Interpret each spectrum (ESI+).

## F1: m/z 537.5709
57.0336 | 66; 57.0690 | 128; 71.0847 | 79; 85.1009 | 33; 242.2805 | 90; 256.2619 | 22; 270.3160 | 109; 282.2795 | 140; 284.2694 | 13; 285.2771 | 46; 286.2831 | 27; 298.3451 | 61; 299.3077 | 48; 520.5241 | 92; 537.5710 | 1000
By mass alone: 85.1009 C6H13+, 57.0336 C3H5O+. It comes off at 23.6 min.

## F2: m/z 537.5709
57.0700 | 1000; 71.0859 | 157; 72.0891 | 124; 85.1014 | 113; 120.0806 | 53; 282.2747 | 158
Candidate ion formulas, none certain: C35H73N2O+, score 0.22. By mass alone: 120.0806 C8H10N+, 85.1014 C6H13+, 71.0859 C5H11+, 57.0700 C4H9+. It comes off at 23.6 min.

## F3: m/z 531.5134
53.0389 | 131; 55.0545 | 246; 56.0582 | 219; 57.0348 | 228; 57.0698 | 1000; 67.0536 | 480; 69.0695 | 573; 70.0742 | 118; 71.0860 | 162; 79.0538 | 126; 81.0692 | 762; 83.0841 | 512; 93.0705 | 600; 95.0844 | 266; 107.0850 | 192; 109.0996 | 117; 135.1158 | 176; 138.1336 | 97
Ion formula probably C36H67O2+. Estimated probability 0.81. It comes off at 23.7 min.
Annotated peaks: 53.0389: C4H5+; 55.0545: C4H7+; 57.0698: C4H9+; 67.0536: C5H7+; 69.0695: C5H9+; 71.0860: C5H11+; 79.0538: C6H7+; 81.0692: C6H9+; 93.0705: C7H9+; 107.0850: C8H11+

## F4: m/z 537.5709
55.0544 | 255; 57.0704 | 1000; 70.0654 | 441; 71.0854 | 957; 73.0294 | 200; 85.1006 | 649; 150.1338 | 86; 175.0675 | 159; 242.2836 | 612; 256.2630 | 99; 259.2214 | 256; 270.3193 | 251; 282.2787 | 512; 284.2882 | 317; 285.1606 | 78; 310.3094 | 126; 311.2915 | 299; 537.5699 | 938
By mass alone: 71.0854 C5H11+, 70.0654 C4H8N+, 57.0704 C4H9+, 55.0544 C4H7+. It comes off at 23.7 min.

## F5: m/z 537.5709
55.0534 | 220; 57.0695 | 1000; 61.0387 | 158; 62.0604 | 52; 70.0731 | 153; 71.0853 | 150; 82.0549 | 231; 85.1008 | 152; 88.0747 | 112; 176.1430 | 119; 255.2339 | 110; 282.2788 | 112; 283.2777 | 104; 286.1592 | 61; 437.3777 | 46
Candidate ion formulas, none certain: C35H73N2O+, score 0.09. By mass alone: 85.1008 C6H13+, 71.0853 C5H11+, 62.0604 C2H8NO+, 57.0695 C4H9+. It comes off at 23.7 min.

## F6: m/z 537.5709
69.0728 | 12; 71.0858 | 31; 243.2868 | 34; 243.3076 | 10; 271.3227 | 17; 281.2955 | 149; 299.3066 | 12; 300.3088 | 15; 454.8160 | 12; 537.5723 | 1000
Candidate ion formulas, none certain: C35H73N2O+, score 0.09. By mass alone: 71.0858 C5H11+. It comes off at 23.7 min.

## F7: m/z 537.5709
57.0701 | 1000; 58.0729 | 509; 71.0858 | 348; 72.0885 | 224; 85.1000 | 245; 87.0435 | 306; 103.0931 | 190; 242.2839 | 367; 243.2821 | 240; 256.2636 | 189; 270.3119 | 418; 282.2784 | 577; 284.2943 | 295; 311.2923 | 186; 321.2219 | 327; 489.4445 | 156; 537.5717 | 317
By mass alone: 71.0858 C5H11+, 57.0701 C4H9+. It comes off at 23.7 min.

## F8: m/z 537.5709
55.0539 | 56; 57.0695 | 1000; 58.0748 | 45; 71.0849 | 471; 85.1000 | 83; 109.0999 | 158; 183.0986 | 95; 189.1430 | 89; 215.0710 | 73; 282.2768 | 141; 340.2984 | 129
By mass alone: 57.0695 C4H9+, 55.0539 C4H7+. It comes off at 23.7 min.

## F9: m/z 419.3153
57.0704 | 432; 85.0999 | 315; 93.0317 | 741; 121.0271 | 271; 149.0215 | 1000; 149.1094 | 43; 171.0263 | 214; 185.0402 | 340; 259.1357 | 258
Ion formula C26H43O4+; adduct and structure open. A better scan would help confirm this. Much of the strong signal is not assigned to this ion. It comes off at 23.8 min.

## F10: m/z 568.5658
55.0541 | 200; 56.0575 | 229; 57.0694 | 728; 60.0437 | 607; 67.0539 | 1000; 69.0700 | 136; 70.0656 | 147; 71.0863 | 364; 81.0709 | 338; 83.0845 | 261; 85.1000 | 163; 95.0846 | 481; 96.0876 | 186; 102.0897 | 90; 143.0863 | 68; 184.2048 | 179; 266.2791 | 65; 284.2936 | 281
Tentatively the lipid Cer 36:0;O2 (C36H73NO3, [M+H]+). Estimated probability 0.53. It comes off at 23.8 min.
Annotated peaks: 55.0541: C4H7+; 57.0694: C4H9+; 60.0437: C2H6NO+; 67.0539: C5H7+; 69.0700: C5H9+; 70.0656: C4H8N+; 71.0863: C5H11+; 81.0709: C6H9+; 95.0846: C7H11+

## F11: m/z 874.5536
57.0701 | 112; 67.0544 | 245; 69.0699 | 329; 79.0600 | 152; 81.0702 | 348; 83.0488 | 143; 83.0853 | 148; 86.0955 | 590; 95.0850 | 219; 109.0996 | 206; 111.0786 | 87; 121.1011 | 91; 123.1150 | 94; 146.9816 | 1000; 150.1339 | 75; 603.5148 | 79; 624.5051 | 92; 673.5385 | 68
By mass alone: 121.1011 C9H13+, 95.0850 C7H11+, 83.0853 C6H11+, 83.0488 C5H7O+, 81.0702 C6H9+, 69.0699 C5H9+, 67.0544 C5H7+, 57.0701 C4H9+. It comes off at 23.8 min.

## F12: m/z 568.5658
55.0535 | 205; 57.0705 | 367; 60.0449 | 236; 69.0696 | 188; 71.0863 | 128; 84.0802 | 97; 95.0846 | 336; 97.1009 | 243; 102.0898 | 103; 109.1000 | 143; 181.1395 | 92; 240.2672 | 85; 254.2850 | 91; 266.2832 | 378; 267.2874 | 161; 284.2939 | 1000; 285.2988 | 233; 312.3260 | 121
Probably Cer 36:0;O2, C36H73NO3, as [M+H]+. Estimated probability 0.77. It comes off at 23.8 min.
Annotated peaks: 55.0535: C4H7+; 57.0705: C4H9+; 60.0449: C2H6NO+; 69.0696: C5H9+; 71.0863: C5H11+; 84.0802: C5H10N+; 95.0846: C7H11+; 97.1009: C7H13+; 254.2850: C17H36N+; 284.2939: C18H38NO+; 312.3260: C20H42NO+

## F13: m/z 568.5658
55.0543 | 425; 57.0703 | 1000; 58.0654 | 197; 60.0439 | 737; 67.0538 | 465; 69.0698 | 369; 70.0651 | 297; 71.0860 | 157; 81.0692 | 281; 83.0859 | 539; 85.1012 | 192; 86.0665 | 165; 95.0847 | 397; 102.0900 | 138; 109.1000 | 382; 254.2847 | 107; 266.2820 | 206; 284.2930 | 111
Tentatively the lipid Cer 36:0;O2 (C36H73NO3, [M+H]+). Estimated probability 0.53. It comes off at 23.8 min.
Annotated peaks: 55.0543: C4H7+; 57.0703: C4H9+; 58.0654: C3H8N+; 60.0439: C2H6NO+; 67.0538: C5H7+; 69.0698: C5H9+; 70.0651: C4H8N+; 71.0860: C5H11+; 81.0692: C6H9+; 83.0859: C6H11+; 85.1012: C6H13+; 95.0847: C7H11+; 254.2847: C17H36N+

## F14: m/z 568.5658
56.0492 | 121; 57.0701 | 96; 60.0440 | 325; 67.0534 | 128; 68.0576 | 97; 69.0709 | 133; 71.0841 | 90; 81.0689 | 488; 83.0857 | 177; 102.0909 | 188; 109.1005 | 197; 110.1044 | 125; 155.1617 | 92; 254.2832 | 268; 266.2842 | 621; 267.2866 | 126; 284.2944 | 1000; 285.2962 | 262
Probably Cer 36:0;O2, C36H73NO3, as [M+H]+. Estimated probability 0.89. It comes off at 23.9 min.
Annotated peaks: 56.0492: C3H6N+; 57.0701: C4H9+; 60.0440: C2H6NO+; 67.0534: C5H7+; 83.0857: C6H11+; 102.0909: C5H12NO+; 109.1005: C8H13+; 266.2842: C18H36N+; 284.2944: C18H38NO+

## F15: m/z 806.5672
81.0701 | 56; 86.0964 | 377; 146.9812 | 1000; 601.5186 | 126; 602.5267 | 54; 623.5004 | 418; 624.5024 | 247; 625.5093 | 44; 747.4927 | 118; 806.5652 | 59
Likely formula C44H82NO8P ([M+Na]+, ion C44H82NNaO8P+). Class: Glycerophospholipids. Estimated probability 0.81. It comes off at 23.9 min.
Annotated peaks: 81.0701: C6H9+; 86.0964: C5H12N+; 146.9812: C2H5NaO4P+; 747.4927: C41H73NaO8P+; 806.5652: C44H82NNaO8P+ (precursor)

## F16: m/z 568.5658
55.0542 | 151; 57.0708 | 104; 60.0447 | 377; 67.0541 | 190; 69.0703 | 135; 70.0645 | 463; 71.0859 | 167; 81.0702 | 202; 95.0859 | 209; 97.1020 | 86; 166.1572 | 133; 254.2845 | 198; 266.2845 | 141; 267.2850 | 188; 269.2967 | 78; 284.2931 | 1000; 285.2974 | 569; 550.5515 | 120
Ion formula C36H74NO3+; adduct and structure open. Estimated probability 0.99. It comes off at 23.9 min.
Annotated peaks: 55.0542: C4H7+; 57.0708: C4H9+; 60.0447: C2H6NO+; 67.0541: C5H7+; 69.0703: C5H9+; 70.0645: C4H8N+; 71.0859: C5H11+; 81.0702: C6H9+; 95.0859: C7H11+; 97.1020: C7H13+; 254.2845: C17H36N+; 266.2845: C18H36N+

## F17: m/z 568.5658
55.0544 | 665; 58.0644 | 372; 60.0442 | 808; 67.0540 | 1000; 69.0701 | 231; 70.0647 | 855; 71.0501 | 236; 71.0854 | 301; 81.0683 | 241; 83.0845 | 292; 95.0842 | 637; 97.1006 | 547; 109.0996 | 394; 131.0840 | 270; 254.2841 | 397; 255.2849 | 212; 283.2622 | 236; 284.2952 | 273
Tentatively the lipid Cer 36:0;O2 (C36H73NO3, [M+H]+). Estimated probability 0.53. It comes off at 23.9 min.
Annotated peaks: 55.0544: C4H7+; 58.0644: C3H8N+; 60.0442: C2H6NO+; 67.0540: C5H7+; 69.0701: C5H9+; 70.0647: C4H8N+; 71.0854: C5H11+; 97.1006: C7H13+; 254.2841: C17H36N+; 283.2622: C18H35O2+; 284.2952: C18H38NO+

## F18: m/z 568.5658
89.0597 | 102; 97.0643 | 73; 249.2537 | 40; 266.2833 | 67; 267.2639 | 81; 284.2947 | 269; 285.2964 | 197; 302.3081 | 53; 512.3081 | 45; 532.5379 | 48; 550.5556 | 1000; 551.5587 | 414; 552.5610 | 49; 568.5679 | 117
Probably Cer 36:0;O2, C36H73NO3, as [M+H]+. A better scan would help confirm this. Estimated probability 0.87. It comes off at 23.9 min.
Annotated peaks: 97.0643: C6H9O+; 266.2833: C18H36N+; 284.2947: C18H38NO+; 550.5556: C36H72NO2+; 568.5679: C36H74NO3+ (precursor)

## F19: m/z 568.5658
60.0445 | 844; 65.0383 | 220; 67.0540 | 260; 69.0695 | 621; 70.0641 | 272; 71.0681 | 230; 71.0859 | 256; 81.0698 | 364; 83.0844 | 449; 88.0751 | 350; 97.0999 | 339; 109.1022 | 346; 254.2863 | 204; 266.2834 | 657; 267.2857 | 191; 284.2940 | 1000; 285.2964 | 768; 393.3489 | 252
Probably Cer 36:0;O2, C36H73NO3, as [M+H]+. Estimated probability 0.76. It comes off at 23.9 min.
Annotated peaks: 60.0445: C2H6NO+; 65.0383: C5H5+; 67.0540: C5H7+; 69.0695: C5H9+; 70.0641: C4H8N+; 71.0859: C5H11+; 81.0698: C6H9+; 88.0751: C4H10NO+; 266.2834: C18H36N+; 284.2940: C18H38NO+

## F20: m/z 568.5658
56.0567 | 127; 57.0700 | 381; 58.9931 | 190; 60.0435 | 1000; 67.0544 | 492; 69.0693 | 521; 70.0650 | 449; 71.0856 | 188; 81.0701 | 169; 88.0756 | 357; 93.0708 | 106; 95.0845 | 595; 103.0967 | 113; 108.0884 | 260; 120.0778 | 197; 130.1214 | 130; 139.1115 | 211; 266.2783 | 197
Likely formula C36H73NO3 ([M+H]+, ion C36H74NO3+). A better scan would help confirm this. Estimated probability 0.83. It comes off at 23.9 min.
Annotated peaks: 57.0700: C4H9+; 60.0435: C2H6NO+; 67.0544: C5H7+; 69.0693: C5H9+; 70.0650: C4H8N+; 71.0856: C5H11+; 81.0701: C6H9+; 88.0756: C4H10NO+; 93.0708: C7H9+; 139.1115: C9H15O+

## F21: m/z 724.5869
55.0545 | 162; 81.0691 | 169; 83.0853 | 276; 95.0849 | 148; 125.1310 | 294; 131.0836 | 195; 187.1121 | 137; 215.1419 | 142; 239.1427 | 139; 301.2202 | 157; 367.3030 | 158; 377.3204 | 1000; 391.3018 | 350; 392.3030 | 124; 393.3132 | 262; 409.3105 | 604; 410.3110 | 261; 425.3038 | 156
By mass alone: 83.0853 C6H11+, 55.0545 C4H7+. It comes off at 23.9 min.

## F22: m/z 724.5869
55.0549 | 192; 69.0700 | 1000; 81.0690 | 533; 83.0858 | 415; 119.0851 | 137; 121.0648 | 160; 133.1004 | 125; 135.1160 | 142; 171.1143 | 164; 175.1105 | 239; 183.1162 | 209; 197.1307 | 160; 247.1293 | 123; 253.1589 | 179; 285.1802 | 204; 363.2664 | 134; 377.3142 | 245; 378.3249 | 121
By mass alone: 121.0648 C8H9O+, 119.0851 C9H11+, 83.0858 C6H11+, 69.0700 C5H9+. It comes off at 23.9 min.

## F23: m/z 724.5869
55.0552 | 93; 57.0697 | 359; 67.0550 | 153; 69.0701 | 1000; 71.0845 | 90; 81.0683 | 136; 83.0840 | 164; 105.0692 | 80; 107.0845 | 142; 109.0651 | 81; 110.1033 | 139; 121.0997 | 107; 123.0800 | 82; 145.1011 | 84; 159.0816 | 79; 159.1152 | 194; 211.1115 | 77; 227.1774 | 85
By mass alone: 145.1011 C11H13+, 123.0800 C8H11O+, 109.0651 C7H9O+, 69.0701 C5H9+, 57.0697 C4H9+. It comes off at 23.9 min.

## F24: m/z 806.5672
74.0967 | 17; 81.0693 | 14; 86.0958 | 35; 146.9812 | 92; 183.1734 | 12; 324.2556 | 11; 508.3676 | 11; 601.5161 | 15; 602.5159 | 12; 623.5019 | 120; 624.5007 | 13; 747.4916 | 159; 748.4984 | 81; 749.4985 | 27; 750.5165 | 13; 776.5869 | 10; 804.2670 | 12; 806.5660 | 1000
Ion formula probably C44H82NNaO8P+. Class: Glycerophospholipids. Estimated probability 0.74. It comes off at 23.9 min.
Annotated peaks: 74.0967: C4H12N+; 81.0693: C6H9+; 86.0958: C5H12N+; 146.9812: C2H5NaO4P+; 183.1734: C12H23O+; 601.5161: C37H70NaO4+; 747.4916: C41H73NaO8P+; 806.5660: C44H82NNaO8P+ (precursor)

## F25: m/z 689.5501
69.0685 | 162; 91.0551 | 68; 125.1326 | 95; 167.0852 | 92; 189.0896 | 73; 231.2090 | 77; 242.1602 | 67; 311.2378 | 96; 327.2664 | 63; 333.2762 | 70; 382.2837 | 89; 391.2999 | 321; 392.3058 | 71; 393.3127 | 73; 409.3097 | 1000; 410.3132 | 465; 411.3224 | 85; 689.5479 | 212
Ion formula probably C46H73O4+. Estimated probability 0.81. It comes off at 23.9 min.
Annotated peaks: 91.0551: C7H7+; 125.1326: C9H17+; 167.0852: C13H11+; 311.2378: C22H31O+; 391.2999: C28H39O+; 409.3097: C28H41O2+; 689.5479: C46H73O4+ (precursor)

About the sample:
Source: Tolypocladium inflatum
Mass spectrometer: 6545 Q-TOF LC/MS
Preparation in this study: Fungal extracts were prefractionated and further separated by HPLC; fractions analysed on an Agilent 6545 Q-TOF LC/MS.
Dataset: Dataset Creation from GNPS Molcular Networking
